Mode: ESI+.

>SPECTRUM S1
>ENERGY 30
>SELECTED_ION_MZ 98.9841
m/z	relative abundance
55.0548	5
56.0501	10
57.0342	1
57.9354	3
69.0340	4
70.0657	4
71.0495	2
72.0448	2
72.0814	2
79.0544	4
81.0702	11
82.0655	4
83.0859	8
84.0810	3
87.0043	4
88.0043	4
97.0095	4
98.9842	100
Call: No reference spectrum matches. Formula: undetermined. The spectrum may be mixed. Eluted at 1.0 min.

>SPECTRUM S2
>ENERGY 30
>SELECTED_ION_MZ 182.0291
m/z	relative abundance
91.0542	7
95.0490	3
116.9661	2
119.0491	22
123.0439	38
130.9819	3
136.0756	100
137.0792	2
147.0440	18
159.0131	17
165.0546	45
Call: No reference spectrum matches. Formula: undetermined. The spectrum may be mixed. Eluted at 1.0 min.

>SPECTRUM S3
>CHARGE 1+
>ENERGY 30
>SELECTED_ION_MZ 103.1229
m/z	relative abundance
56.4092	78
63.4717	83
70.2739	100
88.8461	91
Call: Tentative composition C5H15N2+. A better scan would help confirm this. Some main peaks are unassigned, so the spectrum may be mixed. Eluted at 0.9 min.

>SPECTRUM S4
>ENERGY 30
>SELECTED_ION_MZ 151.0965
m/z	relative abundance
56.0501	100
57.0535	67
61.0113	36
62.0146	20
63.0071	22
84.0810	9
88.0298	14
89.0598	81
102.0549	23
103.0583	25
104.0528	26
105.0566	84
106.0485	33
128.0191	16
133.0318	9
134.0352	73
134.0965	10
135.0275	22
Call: The ion is C6H15O4+. Some main peaks are unassigned, so the spectrum may be mixed. Eluted at 0.9 min.

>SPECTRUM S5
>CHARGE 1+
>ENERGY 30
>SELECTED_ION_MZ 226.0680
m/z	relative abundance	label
70.0656	19	C4H8N+
83.0606	10
84.0445	22	C4H6NO+
84.0809	15	C5H10N+
85.0285	9	C4H5O2+
96.0444	17	C5H6NO+
97.0284	10	C5H5O2+
103.0389	5	C4H7O3+
116.0705	31	C5H10NO2+
125.0710	7
130.0498	11	C5H8NO3+ loss of C3H5NaO2
144.9973	4
152.0707	6	C8H10NO2+ loss of H3NaO3
180.0643	11
181.0969	4
199.0082	8
209.1284	37
226.0690	100	C8H13NNaO5+ (precursor)
Call: Tentative composition C8H13NNaO5+. Eluted at 1.0 min.

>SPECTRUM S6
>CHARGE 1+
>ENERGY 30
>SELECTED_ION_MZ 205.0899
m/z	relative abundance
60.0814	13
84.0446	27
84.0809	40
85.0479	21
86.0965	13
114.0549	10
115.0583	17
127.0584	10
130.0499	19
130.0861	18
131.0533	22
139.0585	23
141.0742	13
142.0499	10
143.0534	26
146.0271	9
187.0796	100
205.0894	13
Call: The ion is C8H14NO5+. The selected precursor is its M+1 isotope peak. Eluted at 0.9 min.

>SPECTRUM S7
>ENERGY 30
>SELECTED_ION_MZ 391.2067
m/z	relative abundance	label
57.0705	10	C4H9+
70.0656	6	C4H8N+
71.0860	17	C5H11+
86.0966	15	C5H12N+
96.0444	4	C5H6NO+
116.0706	16	C5H10NO2+
149.0233	100	C8H5O3+
164.1071	12	C10H14NO+
167.0340	15	C8H7O4+
212.1282	12	C11H18NO3+
229.1551	6	C11H21N2O3+
230.1387	42	C11H20NO4+
242.1027	5	C11H16NO5+
307.1653	41	C16H23N2O4+ loss of CH8O4
355.1864	51	C17H27N2O6+ loss of 2 H2O
356.1902	4
373.1978	15	C17H29N2O7+ loss of H2O
391.2107	26	C17H31N2O8+ (precursor)
Call: Tentative composition C17H31N2O8+. This spectrum alone may not be enough to confirm it. Eluted at 1.0 min.

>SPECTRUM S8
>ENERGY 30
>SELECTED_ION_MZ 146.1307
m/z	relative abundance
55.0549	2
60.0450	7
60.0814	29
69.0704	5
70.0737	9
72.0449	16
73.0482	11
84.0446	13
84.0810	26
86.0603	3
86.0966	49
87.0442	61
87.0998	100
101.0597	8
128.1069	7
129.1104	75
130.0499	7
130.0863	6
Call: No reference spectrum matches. Formula: undetermined. Low-mass fragments fit 86.0966 C5H12N+, 84.0810 C5H10N+, 72.0449 C3H6NO+, 69.0704 C5H9+, 60.0814 C3H10N+, 60.0450 C2H6NO+. The spectrum may be mixed. Eluted at 0.9 min.

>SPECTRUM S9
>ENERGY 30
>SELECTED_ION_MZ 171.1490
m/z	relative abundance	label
55.0549	7	C4H7+
69.0705	22	C5H9+
72.0449	64	C3H6NO+ loss of C6H13N
83.0857	23	C6H11+ loss of C3H8N2O
84.0445	6	C4H6NO+ loss of C5H13N
84.0810	6	C5H10N+ loss of C4H9NO
86.0965	12	C5H12N+ loss of C4H7NO
89.0710	80	C3H9N2O+ loss of C6H10
96.0682	23
98.0598	6	C5H8NO+ loss of C4H11N
100.0757	9	C5H10NO+ loss of C4H9N
112.1121	5	C7H14N+ loss of C2H5NO
125.0710	32
125.1325	5
126.0547	8
126.0913	7	C7H12NO+ loss of C2H7N
153.0660	6
171.1492	100	C9H19N2O+ (precursor)
Call: Ion C9H19N2O+, likely [M+H]+ of C9H18N2O; structure open. Eluted at 1.0 min.
Ranked candidates for C9H18N2O [M+H]+: 3-Cyclohexyl-1,1-dimethylurea, CN(C)C(=O)NC1CCCCC1 18% | none of these 82%

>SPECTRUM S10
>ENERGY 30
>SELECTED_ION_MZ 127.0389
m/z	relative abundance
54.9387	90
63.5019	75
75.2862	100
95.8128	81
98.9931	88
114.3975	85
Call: The ion is C6H7O3+. This ion alone may not settle the call. Some main peaks are unassigned, so the spectrum may be mixed. The spectrum may be mixed. Eluted at 1.0 min.

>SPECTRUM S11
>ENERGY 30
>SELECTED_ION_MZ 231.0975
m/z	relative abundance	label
70.0656	40	C4H8N+
72.0813	8	C4H10N+
84.0810	21	C5H10N+
86.0965	17	C5H12N+
88.0394	32	C3H6NO2+
88.0757	13	C4H10NO+
114.0913	22	C6H12NO+
116.0706	100	C5H10NO2+
125.0708	8	C6H9N2O+
129.1021	7	C6H13N2O+
171.0763	26	C7H11N2O3+ loss of C2H4O2
185.0919	8	C8H13N2O3+ loss of CH2O2
185.1288	5
196.0604	56	C9H10NO4+ loss of H2O + NH3
197.0636	7
213.0873	15	C9H13N2O4+ loss of H2O
214.0710	5	C9H12NO5+ loss of NH3
231.0993	20	C9H15N2O5+ (precursor)
Call: Tentatively Aspartyl-proline, NC(CC(=O)O)C(=O)N1CCCC1C(=O)O or a related isomer (C9H14N2O5, [M+H]+). Eluted at 0.9 min.
Ranked candidates for C9H14N2O5 [M+H]+: Aspartyl-proline, NC(CC(=O)O)C(=O)N1CCCC1C(=O)O 65% | none of these 35%

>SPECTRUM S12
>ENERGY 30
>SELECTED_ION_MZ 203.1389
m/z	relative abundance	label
60.0450	8	C2H6NO+
70.0656	6	C4H8N+
84.0446	46	C4H6NO+
84.0809	7	C5H10N+
86.0966	20	C5H12N+
98.0600	5	C5H8NO+
114.0549	28	C5H8NO2+ loss of C4H11NO
116.0705	21	C5H10NO2+ loss of C4H9NO
126.0549	15	C6H8NO2+ loss of C3H11NO
129.1022	5	C6H13N2O+ loss of C3H6O2
130.0498	34	C5H8NO3+ loss of C4H11N
138.0549	31
140.0705	15	C7H10NO2+ loss of C2H9NO
142.0499	33
144.0655	11	C6H10NO3+ loss of C3H9N
168.0655	11
186.0760	100
203.1386	10	C9H19N2O3+ (precursor)
Call: The ion is C9H19N2O3+. Eluted at 0.9 min.

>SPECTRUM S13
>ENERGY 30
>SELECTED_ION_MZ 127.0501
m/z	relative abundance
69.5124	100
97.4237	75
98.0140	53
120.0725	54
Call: Tentative composition C5H7N2O2+. A better scan would help confirm this. Some main peaks are unassigned, so the spectrum may be mixed. Eluted at 0.9 min.

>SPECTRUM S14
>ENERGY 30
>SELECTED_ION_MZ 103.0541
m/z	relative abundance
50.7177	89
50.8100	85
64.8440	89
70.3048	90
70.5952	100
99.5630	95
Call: The ion is C8H7+. May be an in-source fragment. Some main peaks are unassigned, so the spectrum may be mixed. The spectrum may be mixed. Eluted at 1.0 min.

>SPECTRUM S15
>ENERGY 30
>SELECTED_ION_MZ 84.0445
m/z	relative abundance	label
55.0549	6
56.0501	100	C3H6N+ loss of CO
67.0548	11
69.0579	3
72.0283	3
82.0654	2
84.0446	86	C4H6NO+ (precursor)
Call: Ion C4H6NO+, likely [M+H]+ of C4H5NO; structure open. The spectrum may be mixed. Eluted at 0.9 min.

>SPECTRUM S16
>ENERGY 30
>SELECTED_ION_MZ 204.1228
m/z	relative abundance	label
68.0500	3
84.0446	46	C4H6NO+
84.0809	3
96.0444	4
98.0600	5	C5H8NO+
112.0756	4	C6H10NO+ loss of C3H8O3
114.0550	26	C5H8NO2+ loss of C4H10O2
126.0549	14	C6H8NO2+ loss of C3H10O2
130.0498	38	C5H8NO3+ loss of C4H10O
138.0549	27	C7H8NO2+ loss of C2H10O2
140.0706	14	C7H10NO2+ loss of C2H8O2
142.0499	33	C6H8NO3+ loss of C3H10O
144.0656	10	C6H10NO3+ loss of C3H8O
158.0813	3
158.1176	7	C8H16NO2+ loss of CH2O2
168.0655	10
186.0760	100
187.0798	5
Call: The ion is C9H18NO4+. The spectrum may be mixed. Eluted at 1.0 min.

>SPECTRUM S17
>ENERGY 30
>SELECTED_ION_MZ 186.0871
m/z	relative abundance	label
70.0657	20	C4H8N+
84.0446	90	C4H6NO+
87.0553	10	C3H7N2O+ loss of C4H5NO2
96.0444	20	C5H6NO+ loss of C2H6N2O2
98.0601	19	C5H8NO+ loss of C2H4N2O2
112.0757	15	C6H10NO+ loss of CH2N2O2
114.0550	64	C5H8NO2+ loss of C2H4N2O
115.0504	13	C4H7N2O2+ loss of C3H5NO
116.0706	92	C5H10NO2+ loss of C2H2N2O
126.0549	37	C6H8NO2+ loss of CH4N2O
130.0499	56	C5H8NO3+ loss of C2H4N2
138.0549	100
140.0705	42
140.0817	13	C6H10N3O+ loss of CH2O2
142.0499	65	C6H8NO3+ loss of CH4N2
144.0656	50	C6H10NO3+ loss of CH2N2
168.0654	19
186.0884	63	C7H12N3O3+ (precursor)
Call: The ion is C7H12N3O3+. The spectrum may be mixed. Eluted at 0.9 min.

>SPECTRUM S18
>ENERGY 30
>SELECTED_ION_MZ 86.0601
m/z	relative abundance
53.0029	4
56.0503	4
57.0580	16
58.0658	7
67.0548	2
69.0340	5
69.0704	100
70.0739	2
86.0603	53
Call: Ion C4H8NO+, likely [M+H]+ of C4H7NO; structure open. The spectrum may be mixed. Eluted at 1.0 min.

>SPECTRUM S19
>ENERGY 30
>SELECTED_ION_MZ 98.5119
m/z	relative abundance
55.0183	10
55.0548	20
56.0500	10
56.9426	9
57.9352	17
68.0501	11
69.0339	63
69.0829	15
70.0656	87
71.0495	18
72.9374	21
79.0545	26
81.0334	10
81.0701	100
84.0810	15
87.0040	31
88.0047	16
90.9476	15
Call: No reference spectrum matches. Formula: undetermined. The spectrum may be mixed. Eluted at 1.0 min.

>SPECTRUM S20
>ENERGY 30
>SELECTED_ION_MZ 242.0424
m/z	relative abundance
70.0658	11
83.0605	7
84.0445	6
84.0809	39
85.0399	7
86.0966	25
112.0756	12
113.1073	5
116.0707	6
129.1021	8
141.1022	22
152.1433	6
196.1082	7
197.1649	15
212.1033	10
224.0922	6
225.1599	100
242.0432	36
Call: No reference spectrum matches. Formula: undetermined. Low-mass fragments fit 116.0707 C5H10NO2+, 86.0966 C5H12N+, 85.0399 C3H5N2O+, 84.0809 C5H10N+, 84.0445 C4H6NO+, 83.0605 C4H7N2+, 70.0658 C4H8N+. Eluted at 0.9 min.

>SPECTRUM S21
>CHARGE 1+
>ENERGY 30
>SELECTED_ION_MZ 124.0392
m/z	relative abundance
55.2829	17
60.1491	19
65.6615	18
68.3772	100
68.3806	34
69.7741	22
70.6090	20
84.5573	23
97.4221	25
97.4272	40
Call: Tentative composition C6H6NO2+. A better scan would help confirm this. Some main peaks are unassigned, so the spectrum may be mixed. Eluted at 0.9 min.

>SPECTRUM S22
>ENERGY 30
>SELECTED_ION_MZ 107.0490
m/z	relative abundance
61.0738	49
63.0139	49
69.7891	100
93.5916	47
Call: Tentative composition C7H7O+. May be an in-source fragment. Some main peaks are unassigned, so the spectrum may be mixed. Eluted at 1.0 min.

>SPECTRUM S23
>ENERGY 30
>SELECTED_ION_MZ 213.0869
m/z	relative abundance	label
70.0656	20	C4H8N+
72.9376	12
84.0809	13	C5H10N+
88.0759	7	C4H10NO+
90.9477	6
113.9637	44
123.0918	8	C7H11N2+ loss of C2H2O4
125.0709	52	C6H9N2O+ loss of C3H4O3
131.9742	33
153.0658	14	C7H9N2O2+ loss of C2H4O2
154.9901	8
162.9687	5
171.0764	5	C7H11N2O3+ loss of C2H2O
195.0763	100	C9H11N2O3+ loss of H2O
196.0601	9	C9H10NO4+ loss of NH3
196.0791	5
196.1167	7
213.0880	13	C9H13N2O4+ (precursor)
Call: Tentatively O=C(O)CC1NC(=O)C2CCCN2C1=O or a related isomer (C9H12N2O4, [M+H]+). Eluted at 1.0 min.
Ranked candidates for C9H12N2O4 [M+H]+: O=C(O)CC1NC(=O)C2CCCN2C1=O 40% | none of these 60%

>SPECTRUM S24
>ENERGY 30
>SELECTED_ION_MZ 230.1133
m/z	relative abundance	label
60.0813	24	C3H10N+
70.0656	79	C4H8N+
71.0689	20
84.0810	18	C5H10N+
86.0966	36	C5H12N+
88.0395	20	C3H6NO2+
100.0756	32	C5H10NO+
115.0631	26
116.0706	100	C5H10NO2+
117.0740	26
142.0863	39	C7H12NO2+ loss of C2H4N2O2
143.0900	61
171.0755	30	C7H11N2O3+ loss of C2H5NO
184.1085	21	C8H14N3O2+ loss of CH2O2
184.1327	22
196.0604	74
213.0872	24	C9H13N2O4+ loss of NH3
230.1167	72
Call: Tentative composition C9H16N3O4+. Likely class: Carboxylic acids and derivatives. The spectrum may be mixed. Eluted at 0.9 min.
Ranked candidates for C9H15N3O4 [M+H]+: asparagylproline, NC(=O)CC(N)C(=O)N1CCCC1C(=O)O 39% | H-Gly-Gly-Pro-OH, NCC(=O)NCC(=O)N1CCCC1C(=O)O 4% | none of these 57%

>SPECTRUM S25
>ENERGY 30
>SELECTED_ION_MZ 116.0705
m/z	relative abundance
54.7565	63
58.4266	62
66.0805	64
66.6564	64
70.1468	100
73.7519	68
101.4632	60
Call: Tentative composition C5H10NO2+. A better scan would help confirm this. Some main peaks are unassigned, so the spectrum may be mixed. Eluted at 1.0 min.

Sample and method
MS platform: Thermo Scientific Q Exactive Plus
Repository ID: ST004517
